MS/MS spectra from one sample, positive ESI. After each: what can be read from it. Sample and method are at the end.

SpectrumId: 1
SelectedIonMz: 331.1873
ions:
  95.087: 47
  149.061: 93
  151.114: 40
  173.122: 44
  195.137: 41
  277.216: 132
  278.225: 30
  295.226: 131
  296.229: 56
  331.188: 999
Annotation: Best ion formula, uncertain: C20H27O4+. A better scan would help confirm this. RT = 318 s

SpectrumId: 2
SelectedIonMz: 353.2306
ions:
  167.104: 165
  207.100: 999  # C12H15O3+
  221.116: 281  # C13H17O3+
  235.134: 165  # C14H19O3+
  277.212: 166
  317.211: 382  # C20H29O3+ loss of 2 H2O
  318.216: 193
  335.223: 327  # C20H31O4+ loss of H2O
  351.213: 807
  353.231: 796  # precursor
Annotation: Best ion formula, uncertain: C20H33O5+. Confidence 0.85. RT = 319 s

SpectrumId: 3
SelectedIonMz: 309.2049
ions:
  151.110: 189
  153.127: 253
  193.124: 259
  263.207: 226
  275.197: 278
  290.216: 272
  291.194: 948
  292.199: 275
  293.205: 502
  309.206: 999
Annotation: Best ion formula, uncertain: C18H29O4+. RT = 308 s

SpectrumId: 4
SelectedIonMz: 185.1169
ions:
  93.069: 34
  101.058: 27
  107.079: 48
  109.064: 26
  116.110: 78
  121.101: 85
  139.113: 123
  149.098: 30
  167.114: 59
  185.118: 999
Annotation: C10H17O3+; most likely C10H16O3 as [M+H]+. No structure assigned. RT = 305 s

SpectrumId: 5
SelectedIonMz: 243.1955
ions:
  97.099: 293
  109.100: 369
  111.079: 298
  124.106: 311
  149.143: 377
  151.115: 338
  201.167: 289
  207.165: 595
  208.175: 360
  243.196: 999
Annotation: Best ion formula, uncertain: C14H27O3+. A better scan would help confirm this. Much of the strong signal is not assigned to this ion. RT = 319 s

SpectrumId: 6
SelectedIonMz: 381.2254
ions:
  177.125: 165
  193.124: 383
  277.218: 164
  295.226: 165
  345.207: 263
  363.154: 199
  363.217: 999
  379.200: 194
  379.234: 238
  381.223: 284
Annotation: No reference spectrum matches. No formula scored well. Precursor loses H2O to 363.217, 2 H2O to 345.207, C3H2O3 to 295.226. RT = 312 s

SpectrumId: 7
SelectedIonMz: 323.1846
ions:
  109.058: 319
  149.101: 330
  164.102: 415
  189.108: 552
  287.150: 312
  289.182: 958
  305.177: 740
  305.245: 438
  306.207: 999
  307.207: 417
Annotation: Best ion formula, uncertain: C18H27O5+. Much of the strong signal is not assigned to this ion. RT = 290 s

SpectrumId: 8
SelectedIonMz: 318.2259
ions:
  118.050: 790  # C4H8NO3+
  130.050: 235  # C5H8NO3+
  148.064: 135
  149.064: 149
  150.067: 149
  155.108: 124  # C9H15O2+
  169.090: 118
  189.113: 899  # C9H17O4+
  301.215: 193
  318.225: 999  # precursor
Annotation: Best ion formula, uncertain: C16H32NO5+. A better scan would help confirm this. Confidence 0.74. RT = 296 s

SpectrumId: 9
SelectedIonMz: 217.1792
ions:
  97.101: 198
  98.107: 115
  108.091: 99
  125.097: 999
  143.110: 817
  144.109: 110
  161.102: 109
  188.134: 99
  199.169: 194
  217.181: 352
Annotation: Best ion formula, uncertain: C12H25O3+. Much of the strong signal is not assigned to this ion. RT = 293 s

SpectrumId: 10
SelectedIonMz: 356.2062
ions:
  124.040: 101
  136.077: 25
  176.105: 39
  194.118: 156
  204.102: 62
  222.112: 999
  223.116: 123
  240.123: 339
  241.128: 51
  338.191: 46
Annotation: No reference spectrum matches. Candidate ion formulas, none certain: C18H30NO6+, score 0.66. Under C18H30NO6+: assigned ions: 240.123 C12H18NO4+, 222.112 C12H16NO3+, 194.118 C11H16NO2+. RT = 282 s

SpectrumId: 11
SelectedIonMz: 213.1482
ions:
  107.088: 97
  111.067: 95
  133.105: 97
  139.113: 120  # C9H15O+ loss of C3H6O2
  149.129: 257
  159.115: 355  # C12H15+ loss of 3 H2O
  177.119: 144
  177.133: 187
  195.138: 999  # C12H19O2+ loss of H2O
  213.149: 256  # precursor
Annotation: C12H21O3+; most likely C12H20O3 as [M+H]+. No structure assigned. Confidence 0.75. RT = 316 s

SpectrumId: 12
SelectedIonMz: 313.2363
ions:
  99.079: 229  # C6H11O+
  147.119: 371  # C11H15+
  149.060: 696  # C9H9O2+
  163.111: 214  # C11H15O+
  165.126: 955  # C11H17O+
  183.135: 391
  185.112: 373
  277.213: 999
  278.221: 227
  295.225: 575  # C18H31O3+ loss of H2O
Annotation: Ion formula C18H33O4+; adduct and structure open. Confidence 0.99. RT = 309 s

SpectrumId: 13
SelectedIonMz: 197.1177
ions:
  81.036: 54
  91.059: 35
  95.050: 45  # C6H7O+
  105.072: 24
  133.105: 51
  151.103: 31
  161.097: 56  # C11H13O+ loss of 2 H2O
  179.107: 354  # C11H15O2+ loss of H2O
  180.117: 26
  197.116: 999  # precursor
Annotation: C11H17O3+; most likely C11H16O3 as [M+H]+. No structure assigned. Confidence 0.86. RT = 323 s.
Chance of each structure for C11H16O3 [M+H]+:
  CC1(C)CC(O)CC2(C)OC1=CC2=O: 0.10
  Loliolide, CC1(C)CC(O)CC2(C)OC(=O)C=C12: 0.10
  CC1=CC(=O)C2(C)CC(O)CC2(C)O1: 0.05
  other: 0.75

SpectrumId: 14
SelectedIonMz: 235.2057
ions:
  95.090: 65
  96.090: 46
  111.083: 40
  137.116: 32
  137.132: 34  # C10H17+ loss of C6H10O
  151.109: 39
  191.180: 57  # C14H23+ loss of C2H4O
  217.196: 296  # C16H25+ loss of H2O
  218.196: 37
  235.205: 999  # precursor
Annotation: Best ion formula, uncertain: C16H27O+. Confidence 0.81. RT = 333 s.
Chance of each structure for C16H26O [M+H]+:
  CC1CC(C)(C)C2=C(CC3(C)OC3C2)C1(C)C: 0.15
  CC(C)C1OC2CCCCC2C2=CCCCC21: 0.12
  CCCC1OC2CCCCC2C2=CCCCC21: 0.09
  C=C1CCC2C1(C)CCC1(CO1)C(C)C2(C)C: 0.05
  other: 0.59

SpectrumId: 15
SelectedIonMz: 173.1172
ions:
  83.930: 105
  95.082: 148
  101.038: 102
  109.100: 439  # C8H13+ loss of CH2O2 + H2O
  109.122: 38
  110.107: 136
  111.070: 111
  155.106: 516  # C9H15O2+ loss of H2O
  173.119: 999  # precursor
Annotation: C9H17O3+; most likely C9H16O3 as [M+H]+. No structure assigned. A better scan would help confirm this. Confidence 0.80. RT = 320 s

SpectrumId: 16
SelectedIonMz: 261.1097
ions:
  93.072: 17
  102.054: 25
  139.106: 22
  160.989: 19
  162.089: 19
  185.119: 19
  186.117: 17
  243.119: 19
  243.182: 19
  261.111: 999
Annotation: Best ion formula, uncertain: C13H18NaO4+. Another ion of the same compound would help confirm this. RT = 299 s

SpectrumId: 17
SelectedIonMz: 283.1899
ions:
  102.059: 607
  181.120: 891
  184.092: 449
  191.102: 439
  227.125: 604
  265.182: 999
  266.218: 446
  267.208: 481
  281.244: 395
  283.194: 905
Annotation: Best ion formula, uncertain: C16H27O4+. Much of the strong signal is not assigned to this ion. RT = 295 s

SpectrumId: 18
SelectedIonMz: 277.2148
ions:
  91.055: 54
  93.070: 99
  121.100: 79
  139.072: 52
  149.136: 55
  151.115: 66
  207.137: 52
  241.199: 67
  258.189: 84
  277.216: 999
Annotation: Best ion formula, uncertain: C18H29O2+. RT = 303 s

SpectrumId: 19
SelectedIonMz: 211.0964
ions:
  105.036: 534
  106.033: 64
  124.049: 80
  133.100: 120  # C10H13+ loss of CH2O4
  139.116: 63
  147.114: 63
  149.060: 999  # C9H9O2+ loss of C2H6O2
  165.168: 79
  175.115: 129
  193.125: 129
Annotation: C11H15O4+; most likely C11H14O4 as [M+H]+. No structure assigned. A better scan would help confirm this. Confidence 0.82. RT = 294 s.
Chance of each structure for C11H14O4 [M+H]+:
  2-(2-Hydroxyethoxy)ethyl benzoate, O=C(OCCOCCO)c1ccccc1: 0.22
  2-(methoxymethoxy)ethyl benzoate, COCOCCOC(=O)c1ccccc1: 0.04
  other: 0.74

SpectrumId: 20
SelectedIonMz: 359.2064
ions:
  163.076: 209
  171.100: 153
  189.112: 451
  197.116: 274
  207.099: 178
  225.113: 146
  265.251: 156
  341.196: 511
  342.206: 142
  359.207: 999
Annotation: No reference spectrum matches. Candidate ion formulas, none certain: C19H27N4O3+, score 0.20. Precursor loses H2O to 341.196. RT = 296 s

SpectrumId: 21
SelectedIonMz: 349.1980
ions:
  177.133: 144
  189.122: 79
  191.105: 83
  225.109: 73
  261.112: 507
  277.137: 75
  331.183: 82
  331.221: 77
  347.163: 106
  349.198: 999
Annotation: Best ion formula, uncertain: C20H29O5+. A better scan would help confirm this. RT = 311 s

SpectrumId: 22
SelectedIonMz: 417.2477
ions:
  125.098: 167  # C8H13O+
  137.096: 98  # C9H13O+
  155.092: 98
  173.116: 97  # C9H17O3+
  174.150: 125
  189.107: 136
  211.131: 124  # C12H19O3+
  229.143: 999  # C12H21O4+
  230.146: 129
  399.239: 406  # C21H35O7+ loss of H2O
Annotation: Best ion formula, uncertain: C21H37O8+. Confidence 0.54. RT = 297 s

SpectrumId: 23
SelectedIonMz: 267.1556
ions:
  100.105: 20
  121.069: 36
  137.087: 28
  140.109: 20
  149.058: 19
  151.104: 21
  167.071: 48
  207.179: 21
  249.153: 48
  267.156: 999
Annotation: Best ion formula, uncertain: C15H23O4+. A better scan would help confirm this. RT = 307 s

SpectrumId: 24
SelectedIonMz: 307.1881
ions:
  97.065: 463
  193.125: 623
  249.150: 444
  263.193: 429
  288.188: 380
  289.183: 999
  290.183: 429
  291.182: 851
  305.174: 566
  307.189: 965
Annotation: Best ion formula, uncertain: C18H27O4+. A better scan would help confirm this. Much of the strong signal is not assigned to this ion. RT = 295 s

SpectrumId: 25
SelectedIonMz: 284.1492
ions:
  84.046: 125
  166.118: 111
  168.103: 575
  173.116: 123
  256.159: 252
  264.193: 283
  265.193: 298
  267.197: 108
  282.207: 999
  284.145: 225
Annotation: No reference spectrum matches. No formula scored well. Low-mass fragments fit 84.046 C4H6NO+. RT = 330 s

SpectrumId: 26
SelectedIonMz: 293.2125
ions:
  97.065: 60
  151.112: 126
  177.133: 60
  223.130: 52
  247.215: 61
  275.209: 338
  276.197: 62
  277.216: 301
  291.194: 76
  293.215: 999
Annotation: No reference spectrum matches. No formula scored well. RT = 325 s

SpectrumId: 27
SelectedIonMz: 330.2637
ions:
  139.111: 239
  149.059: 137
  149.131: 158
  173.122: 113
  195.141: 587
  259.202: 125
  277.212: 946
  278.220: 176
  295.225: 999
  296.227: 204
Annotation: C18H36NO4+; most likely C18H32O4 as [M+NH4]+. No structure assigned. Much of the strong signal is not assigned to this ion. RT = 316 s

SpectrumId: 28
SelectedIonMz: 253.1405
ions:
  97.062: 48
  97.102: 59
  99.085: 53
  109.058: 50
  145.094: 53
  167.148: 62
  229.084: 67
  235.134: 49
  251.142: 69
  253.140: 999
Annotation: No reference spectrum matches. No formula scored well. Low-mass fragments fit 97.102 C7H13+. RT = 285 s

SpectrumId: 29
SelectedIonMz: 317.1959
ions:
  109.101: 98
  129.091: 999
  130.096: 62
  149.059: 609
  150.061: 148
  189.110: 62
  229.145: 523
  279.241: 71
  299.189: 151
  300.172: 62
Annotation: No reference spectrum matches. Candidate ion formulas, none certain: C17H25N4O2+, score 0.73; C15H30N2O3P+, score 0.12. Top candidate: [M+H]+ of C17H24N4O2. Under C17H25N4O2+: assigned ions: 300.172 C17H22N3O2+, 299.189 C17H23N4O+, 229.145 C13H17N4+, 149.059 C9H9O2+, 129.091 C7H13O2+, 109.101 C8H13+. Precursor loses H2O to 299.189. RT = 301 s

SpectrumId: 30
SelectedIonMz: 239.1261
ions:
  105.024: 133
  112.941: 51
  117.092: 74  # C6H13O2+
  163.075: 999  # C10H11O2+ loss of C3H8O2
  163.103: 50
  164.082: 90
  177.127: 56  # C12H17O+ loss of CH2O3
  222.122: 52
  223.132: 51
  223.172: 126
Annotation: C13H19O4+; most likely C13H18O4 as [M+H]+. No structure assigned. Class: Benzene and substituted derivatives. A better scan would help confirm this. Confidence 0.93. RT = 310 s.
Chance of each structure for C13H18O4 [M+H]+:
  1-(2-hydroxypropoxy)propan-2-yl benzoate, CC(O)COCC(C)OC(=O)c1ccccc1: 0.30
  3-(3-hydroxypropoxy)propyl benzoate, O=C(OCCCOCCCO)c1ccccc1: 0.11
  2-(2-hydroxypropoxy)propyl benzoate, CC(O)COC(C)COC(=O)c1ccccc1: 0.05
  1-(1-hydroxypropan-2-yloxy)propan-2-yl benzoate, CC(CO)OCC(C)OC(=O)c1ccccc1: 0.05
  2-(1-hydroxypropan-2-yloxy)propyl benzoate, CC(CO)OC(C)COC(=O)c1ccccc1: 0.03
  other: 0.46

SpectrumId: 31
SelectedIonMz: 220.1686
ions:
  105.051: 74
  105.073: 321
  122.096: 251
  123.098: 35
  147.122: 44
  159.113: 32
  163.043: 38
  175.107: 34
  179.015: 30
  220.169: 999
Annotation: Ion formula C14H22NO+; adduct and structure open. A better scan would help confirm this. RT = 286 s

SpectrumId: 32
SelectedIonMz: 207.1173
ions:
  90.980: 40
  91.055: 774  # C7H7+
  93.065: 40
  129.070: 203  # C10H9+ loss of C6H6
  135.107: 46
  161.097: 61
  173.100: 46
  179.088: 45
  181.116: 50
  207.116: 999  # precursor
Annotation: Ion formula C16H15+; adduct and structure open. A better scan would help confirm this. Confidence 0.95. RT = 299 s

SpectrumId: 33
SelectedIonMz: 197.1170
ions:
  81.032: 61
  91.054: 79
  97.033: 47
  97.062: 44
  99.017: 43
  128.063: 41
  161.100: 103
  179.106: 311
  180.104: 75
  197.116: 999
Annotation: C11H17O3+; most likely C11H16O3 as [M+H]+. No structure assigned. RT = 291 s

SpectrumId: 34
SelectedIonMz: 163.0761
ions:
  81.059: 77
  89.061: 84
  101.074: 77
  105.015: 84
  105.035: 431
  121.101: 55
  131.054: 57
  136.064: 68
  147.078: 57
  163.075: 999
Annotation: Ion formula C10H11O2+; adduct and structure open. A better scan would help confirm this. RT = 312 s

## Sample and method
Species: Homo sapiens
Mass spectrometer: maXis
Study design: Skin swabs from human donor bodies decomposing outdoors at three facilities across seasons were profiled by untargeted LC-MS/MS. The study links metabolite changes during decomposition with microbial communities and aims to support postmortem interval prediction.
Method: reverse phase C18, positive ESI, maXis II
Treatment: decomposition of donor body outdoors
Clinical group: deceased
Material: skin swab
Extract: 80% methanol
Title: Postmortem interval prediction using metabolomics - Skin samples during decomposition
